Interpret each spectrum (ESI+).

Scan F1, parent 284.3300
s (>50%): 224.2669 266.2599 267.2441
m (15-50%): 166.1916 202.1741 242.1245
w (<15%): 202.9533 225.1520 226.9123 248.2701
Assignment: Best ion formula, uncertain: C19H42N+. Much of the strong signal is not assigned to this ion. Retention 39.6 min.

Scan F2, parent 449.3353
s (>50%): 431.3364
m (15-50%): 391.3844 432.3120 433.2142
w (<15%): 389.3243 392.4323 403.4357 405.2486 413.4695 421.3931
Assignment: Best ion formula, uncertain: C26H45N2O4+. This scan alone may not settle the call. Much of the strong signal is not assigned to this ion. Retention 39.8 min.

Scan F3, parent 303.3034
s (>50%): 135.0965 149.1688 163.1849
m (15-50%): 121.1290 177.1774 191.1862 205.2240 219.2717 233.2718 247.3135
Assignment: The ion is C22H39+. This scan alone may not settle the call. Much of the strong signal is not assigned to this ion. Retention 39.9 min.

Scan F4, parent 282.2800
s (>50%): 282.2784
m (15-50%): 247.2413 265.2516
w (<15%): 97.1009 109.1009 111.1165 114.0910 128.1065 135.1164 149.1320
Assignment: Small ions: 114.0910 C6H12NO+, 111.1165 C8H15+, 109.1009 C8H13+, 97.1009 C7H13+. No confident formula. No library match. Retention 40.0 min.

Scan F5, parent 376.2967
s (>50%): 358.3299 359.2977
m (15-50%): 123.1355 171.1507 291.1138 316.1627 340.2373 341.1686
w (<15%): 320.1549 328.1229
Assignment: No confident formula. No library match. Retention 40.1 min.

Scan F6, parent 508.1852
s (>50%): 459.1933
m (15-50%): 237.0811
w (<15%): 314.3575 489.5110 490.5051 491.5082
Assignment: Formula candidates: C28H31NO6P+ 0.13. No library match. Retention 40.1 min.

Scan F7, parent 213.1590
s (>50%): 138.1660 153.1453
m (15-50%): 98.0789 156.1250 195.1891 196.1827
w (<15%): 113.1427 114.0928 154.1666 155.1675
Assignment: The ion is C11H21N2O2+. This scan alone may not settle the call. Much of the strong signal is not assigned to this ion. Retention 40.3 min.

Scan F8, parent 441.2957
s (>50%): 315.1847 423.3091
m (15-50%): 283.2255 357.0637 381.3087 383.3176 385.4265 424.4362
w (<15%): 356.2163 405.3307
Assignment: Best ion formula, uncertain: C26H42NaO4+. This scan alone may not settle the call. Retention 40.3 min.

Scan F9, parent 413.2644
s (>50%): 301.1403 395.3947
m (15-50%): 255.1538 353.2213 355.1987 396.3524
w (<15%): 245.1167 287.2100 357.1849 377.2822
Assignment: Best ion formula, uncertain: C24H38NaO4+. Retention 40.4 min.

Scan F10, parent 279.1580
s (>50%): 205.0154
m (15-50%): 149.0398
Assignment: Best ion formula, uncertain: C16H23O4+. Much of the strong signal is not assigned to this ion. Retention 40.4 min.

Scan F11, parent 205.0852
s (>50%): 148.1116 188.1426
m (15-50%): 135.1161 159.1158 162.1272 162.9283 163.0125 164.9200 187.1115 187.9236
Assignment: Best ion formula, uncertain: C12H13O3+. This spectrum alone may not be enough to confirm it. Retention 40.4 min.

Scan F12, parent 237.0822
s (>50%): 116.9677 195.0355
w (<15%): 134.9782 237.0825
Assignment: Probably not a sample metabolite as such: calcium adduct ion, CaC8H21O3S+. Confidence 0.93. Retention 40.4 min.

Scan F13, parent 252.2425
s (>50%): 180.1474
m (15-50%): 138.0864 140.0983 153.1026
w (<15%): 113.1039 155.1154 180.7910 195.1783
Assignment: The ion is C15H30N3+. This scan alone may not settle the call. Much of the strong signal is not assigned to this ion. Retention 40.5 min.

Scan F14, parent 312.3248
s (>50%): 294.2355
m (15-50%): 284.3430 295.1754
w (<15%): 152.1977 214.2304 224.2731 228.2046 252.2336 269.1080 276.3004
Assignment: Best ion formula, uncertain: C20H42NO+. Much of the strong signal is not assigned to this ion. Retention 40.5 min.

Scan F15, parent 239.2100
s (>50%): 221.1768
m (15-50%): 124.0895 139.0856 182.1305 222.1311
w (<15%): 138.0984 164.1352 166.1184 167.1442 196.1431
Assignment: The ion is C14H27N2O+. This scan alone may not settle the call. Retention 40.5 min.

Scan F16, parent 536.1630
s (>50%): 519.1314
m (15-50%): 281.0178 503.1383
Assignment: Reads as siloxane background ion. This scan alone may not settle the call. Confidence 0.93. Retention 40.6 min.

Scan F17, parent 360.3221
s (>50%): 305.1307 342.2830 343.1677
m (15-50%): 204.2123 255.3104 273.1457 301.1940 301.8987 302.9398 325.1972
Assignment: The ion is C22H43NNaO+. This ion alone may not settle the call. Much of the strong signal is not assigned to this ion. Retention 40.8 min.

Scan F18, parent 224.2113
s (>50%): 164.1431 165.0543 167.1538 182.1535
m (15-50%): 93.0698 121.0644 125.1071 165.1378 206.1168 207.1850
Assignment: C13H26N3+; most likely C13H25N3 as [M+H]+. No structure assigned. Confidence 0.83. Retention 40.8 min.
Fragment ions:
207.1850 C13H23N2+
167.1538 C10H19N2+
165.1378 C10H17N2+
164.1431 C11H18N+
125.1071 C7H13N2+
93.0698 C7H9+
Possible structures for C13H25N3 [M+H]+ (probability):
CC(C)C1N2CC3(C)CN1CC(C)(C2)C3N 0.11
not listed 0.89

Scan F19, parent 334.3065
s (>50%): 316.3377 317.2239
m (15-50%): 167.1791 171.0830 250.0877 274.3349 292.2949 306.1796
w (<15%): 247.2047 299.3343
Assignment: Small ions: 167.1791 C12H23+. No confident formula. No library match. Retention 40.9 min.

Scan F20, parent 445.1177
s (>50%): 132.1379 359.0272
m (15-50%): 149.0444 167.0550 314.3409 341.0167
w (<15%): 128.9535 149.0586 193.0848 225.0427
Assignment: Reads as siloxane background ion. Confidence 0.95. Retention 41.1 min.

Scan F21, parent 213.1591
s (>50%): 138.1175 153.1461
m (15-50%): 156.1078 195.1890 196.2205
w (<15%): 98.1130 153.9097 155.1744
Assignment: Best ion formula, uncertain: C11H21N2O2+. Much of the strong signal is not assigned to this ion. Retention 41.5 min.

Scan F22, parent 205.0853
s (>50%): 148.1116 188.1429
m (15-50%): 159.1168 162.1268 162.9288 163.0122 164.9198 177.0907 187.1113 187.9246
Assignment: Best ion formula, uncertain: C12H13O3+. This spectrum alone may not be enough to confirm it. Retention 41.5 min.

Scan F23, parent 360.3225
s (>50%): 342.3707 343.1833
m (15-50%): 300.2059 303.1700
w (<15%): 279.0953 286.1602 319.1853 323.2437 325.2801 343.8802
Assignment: The ion is C22H43NNaO+. This ion alone may not settle the call. Retention 41.9 min.

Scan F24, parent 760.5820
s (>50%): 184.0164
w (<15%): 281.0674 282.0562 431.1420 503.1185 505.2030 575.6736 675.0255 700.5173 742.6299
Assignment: Best ion formula, uncertain: C42H83NO8P+. This scan alone may not settle the call. Retention 41.9 min.

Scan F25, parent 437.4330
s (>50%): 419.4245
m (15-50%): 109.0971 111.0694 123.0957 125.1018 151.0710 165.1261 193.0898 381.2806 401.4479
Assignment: Best ion formula, uncertain: C29H57O2+. Much of the strong signal is not assigned to this ion. Retention 42.1 min.

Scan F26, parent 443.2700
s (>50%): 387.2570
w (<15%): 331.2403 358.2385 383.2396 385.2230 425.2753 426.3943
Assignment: Formula candidates: C26H39N2O2S+ 0.19. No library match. Retention 42.1 min.

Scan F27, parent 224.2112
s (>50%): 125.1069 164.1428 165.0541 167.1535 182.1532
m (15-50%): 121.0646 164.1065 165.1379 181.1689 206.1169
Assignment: Best ion formula, uncertain: C13H26N3+. This spectrum alone may not be enough to confirm it. Confidence 0.79. Retention 42.2 min.
Fragment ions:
181.1689 C11H21N2+
167.1535 C10H19N2+
165.1379 C10H17N2+
164.1428 C11H18N+
125.1069 C7H13N2+

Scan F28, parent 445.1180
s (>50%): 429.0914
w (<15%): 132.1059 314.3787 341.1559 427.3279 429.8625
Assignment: Reads as siloxane background ion. This scan alone may not settle the call. Confidence 0.93. Retention 42.3 min.

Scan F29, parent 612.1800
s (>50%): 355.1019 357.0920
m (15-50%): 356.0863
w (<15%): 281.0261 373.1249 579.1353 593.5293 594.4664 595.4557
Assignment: Formula candidates: C29H30N3O12+ 0.10. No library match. Retention 42.4 min.

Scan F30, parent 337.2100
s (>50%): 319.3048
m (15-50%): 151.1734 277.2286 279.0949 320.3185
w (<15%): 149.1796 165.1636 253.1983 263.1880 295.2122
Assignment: The ion is C18H29N2O4+. This scan alone may not settle the call. Much of the strong signal is not assigned to this ion. Retention 42.4 min.

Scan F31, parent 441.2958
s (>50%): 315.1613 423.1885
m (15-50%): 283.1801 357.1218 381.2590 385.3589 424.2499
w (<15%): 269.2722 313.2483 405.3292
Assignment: Best ion formula, uncertain: C26H42NaO4+. This scan alone may not settle the call. Retention 42.5 min.

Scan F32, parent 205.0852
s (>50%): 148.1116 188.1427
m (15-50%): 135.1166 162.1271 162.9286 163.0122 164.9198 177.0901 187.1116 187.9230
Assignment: Best ion formula, uncertain: C12H13O3+. This spectrum alone may not be enough to confirm it. Retention 42.6 min.

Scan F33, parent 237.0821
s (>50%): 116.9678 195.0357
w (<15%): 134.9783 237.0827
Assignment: Probably not a sample metabolite as such: calcium adduct ion, CaC8H21O3S+. Confidence 0.93. Retention 42.7 min.

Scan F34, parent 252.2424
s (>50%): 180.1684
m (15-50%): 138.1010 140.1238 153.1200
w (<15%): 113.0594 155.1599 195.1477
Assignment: The ion is C15H30N3+. This scan alone may not settle the call. Much of the strong signal is not assigned to this ion. Retention 42.7 min.

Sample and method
Organism or sample type: Homo sapiens
Mass spectrometer: LTQ Orbitrap Velos
Extract: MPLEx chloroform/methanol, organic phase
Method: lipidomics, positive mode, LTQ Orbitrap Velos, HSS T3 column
Time: 12 h
Treatment: mock infection
Material: primary human airway epithelial cells
Data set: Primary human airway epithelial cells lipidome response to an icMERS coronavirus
